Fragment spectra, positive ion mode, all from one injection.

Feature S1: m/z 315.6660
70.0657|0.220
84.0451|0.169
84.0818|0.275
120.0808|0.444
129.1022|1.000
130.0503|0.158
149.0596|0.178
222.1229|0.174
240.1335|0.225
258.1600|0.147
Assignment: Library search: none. No confident formula. By mass alone: 70.0657 C4H8N+. Often a marker: 70.0657 (proline immonium); isomers are possible. Retention time: 2.8 min.

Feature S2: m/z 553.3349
70.0662|0.049
147.0765|0.226 C5H11N2O3+
183.1492|0.156 C10H19N2O+
211.1440|0.254 C11H19N2O2+
227.1027|0.063 C10H15N2O4+
244.1291|1.000 C10H18N3O4+
245.1317|0.133
553.3340|0.097 C26H45N6O7+ precursor
Assignment: Tentatively CC(C)CC(N)C(=O)N1CCCC1C(=O)NC(C(=O)N1CCCC1C(=O)NC(CCC(N)=O)C(=O)O)C(C)C or a related isomer (C26H44N6O7, [M+H]+). Estimated probability 0.54. Retention time: 2.9 min.
Structure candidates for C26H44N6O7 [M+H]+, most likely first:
  CC(C)CC(N)C(=O)N1CCCC1C(=O)NC(C(=O)N1CCCC1C(=O)NC(CCC(N)=O)C(=O)O)C(C)C 54%
  CCC(C)C(N)C(=O)N1CCCC1C(=O)NC(C(=O)N1CCCC1C(=O)NC(CCC(N)=O)C(=O)O)C(C)C (in silico) 7%
  none of these 39%

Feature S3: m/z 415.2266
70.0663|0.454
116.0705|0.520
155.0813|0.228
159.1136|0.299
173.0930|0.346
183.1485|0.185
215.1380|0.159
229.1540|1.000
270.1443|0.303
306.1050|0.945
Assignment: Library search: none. No confident formula. By mass alone: 155.0813 C7H11N2O2+, 116.0705 C5H10NO2+. Retention time: 2.9 min.

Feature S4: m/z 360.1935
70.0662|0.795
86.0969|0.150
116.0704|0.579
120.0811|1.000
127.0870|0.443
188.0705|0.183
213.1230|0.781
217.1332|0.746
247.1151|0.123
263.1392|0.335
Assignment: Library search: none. No confident formula. By mass alone: 127.0870 C6H11N2O+, 120.0811 C8H10N+, 116.0704 C5H10NO2+, 86.0969 C5H12N+. Often a marker: 120.0811 (phenylalanine immonium); isomers are possible. Retention time: 2.7 min.

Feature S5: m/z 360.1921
70.0663|0.593
116.0709|0.594 C5H10NO2+
120.0810|0.861 C8H10N+
121.0843|0.068
213.1233|0.175 C10H17N2O3+
216.1227|0.091 C10H18NO4+
217.1335|1.000 C13H17N2O+
218.1364|0.079
245.1279|0.104 C14H17N2O2+
263.1390|0.408 C14H19N2O3+ (C5H7NO lost)
Assignment: Tentatively Pro-Phe-Pro, O=C(NC(Cc1ccccc1)C(=O)N1CCCC1C(=O)O)C1CCCN1 or a related isomer (C19H25N3O4, [M+H]+). Class: Polypeptides. Estimated probability 0.56. Retention time: 2.8 min.
Structure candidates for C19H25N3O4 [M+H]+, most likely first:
  Pro-Phe-Pro, O=C(NC(Cc1ccccc1)C(=O)N1CCCC1C(=O)O)C1CCCN1 56%
  Phe-Pro-Pro, NC(Cc1ccccc1)C(=O)N1CCCC1C(=O)N1CCCC1C(=O)O 8%
  none of these 36%

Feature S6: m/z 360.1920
70.0664|0.521
116.0706|0.487 C5H10NO2+
120.0811|0.841 C8H10N+
121.0842|0.065
127.0856|0.080
213.1233|0.224 C10H17N2O3+
217.1332|1.000 C13H17N2O+
218.1360|0.092
245.1273|0.086
263.1388|0.537 C14H19N2O3+ (C5H7NO lost)
Assignment: Tentatively Pro-Phe-Pro, O=C(NC(Cc1ccccc1)C(=O)N1CCCC1C(=O)O)C1CCCN1 or a related isomer (C19H25N3O4, [M+H]+). Class: Polypeptides. Estimated probability 0.56. Retention time: 2.8 min.
Structure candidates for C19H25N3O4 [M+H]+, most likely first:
  Pro-Phe-Pro, O=C(NC(Cc1ccccc1)C(=O)N1CCCC1C(=O)O)C1CCCN1 56%
  Phe-Pro-Pro, NC(Cc1ccccc1)C(=O)N1CCCC1C(=O)N1CCCC1C(=O)O 8%
  none of these 36%

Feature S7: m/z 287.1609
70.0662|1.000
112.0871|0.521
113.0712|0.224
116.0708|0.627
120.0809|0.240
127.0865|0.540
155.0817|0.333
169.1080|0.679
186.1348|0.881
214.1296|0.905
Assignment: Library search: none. No confident formula. By mass alone: 169.1080 C7H13N4O+, 155.0817 C7H11N2O2+, 127.0865 C6H11N2O+, 120.0809 C8H10N+, 116.0708 C5H10NO2+, 113.0712 C5H9N2O+, 112.0871 C5H10N3+. Often a marker: 120.0809 (phenylalanine immonium); isomers are possible. Retention time: 2.8 min.

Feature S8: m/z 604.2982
136.0758|0.570 C8H10NO+
169.1335|0.750 C9H17N2O+
197.1285|0.712 C10H17N2O2+
227.1025|0.881 C10H15N2O4+
233.1284|0.759 C13H17N2O2+
261.1234|1.000 C14H17N2O3+
326.1711|0.883 C15H24N3O5+
360.1919|0.362 C19H26N3O4+
489.2340|0.741 C24H33N4O7+
604.2972|0.473 C29H42N5O9+ precursor
Assignment: [M+H]+ of C29H41N5O9; probably beta-casochemotide-1, CC(C)C(NC(=O)C1CCCN1C(=O)C(N)Cc1ccc(O)cc1)C(=O)NC(CCC(=O)O)C(=O)N1CCCC1C(=O)O or a near isomer. Class: Polypeptides. Estimated probability 0.74. Retention time: 2.9 min.
Structure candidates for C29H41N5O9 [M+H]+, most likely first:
  beta-casochemotide-1, CC(C)C(NC(=O)C1CCCN1C(=O)C(N)Cc1ccc(O)cc1)C(=O)NC(CCC(=O)O)C(=O)N1CCCC1C(=O)O 74%
  none of these 26%

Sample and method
Sample origin: Homo sapiens
Instrument: maXis
Preparation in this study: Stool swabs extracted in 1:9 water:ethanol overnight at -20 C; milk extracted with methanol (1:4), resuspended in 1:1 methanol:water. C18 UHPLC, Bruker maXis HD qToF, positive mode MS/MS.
Run details: material: milk feed; clinical group: preterm infant; method: C18 RP-UHPLC, positive mode, Bruker maXis
Dataset: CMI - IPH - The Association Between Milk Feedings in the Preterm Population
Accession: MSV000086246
